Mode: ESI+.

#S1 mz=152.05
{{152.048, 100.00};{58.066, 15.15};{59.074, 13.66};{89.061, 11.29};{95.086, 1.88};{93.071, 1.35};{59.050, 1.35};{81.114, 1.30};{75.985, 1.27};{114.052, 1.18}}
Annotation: Fragments with one fitting formula: 89.061 C4H9O2+, 59.050 C3H7O+. Commonly read as 89.061 (polyethylene glycol unit), though other structures fit. tR 62 s.

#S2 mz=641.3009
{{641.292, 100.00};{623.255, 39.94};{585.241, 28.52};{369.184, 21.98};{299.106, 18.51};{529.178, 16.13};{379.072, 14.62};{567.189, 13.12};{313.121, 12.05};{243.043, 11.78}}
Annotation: Not annotated. tR 64 s.

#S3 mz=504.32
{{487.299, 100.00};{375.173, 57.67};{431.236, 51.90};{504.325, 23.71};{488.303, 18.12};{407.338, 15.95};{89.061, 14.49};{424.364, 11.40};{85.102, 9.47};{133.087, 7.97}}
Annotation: Fragments with one fitting formula: 133.087 C6H13O3+, 89.061 C4H9O2+, 85.102 C6H13+. tR 65 s.

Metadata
Organism: Avena barbata
MS platform: Q Exactive
Preparation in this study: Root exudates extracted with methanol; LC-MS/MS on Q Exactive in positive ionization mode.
Time: 3 weeks
Setting: hydroponic culture
Extract: methanol
Material: root exudate
Method: positive mode, MS/MS, Q Exactive
Project: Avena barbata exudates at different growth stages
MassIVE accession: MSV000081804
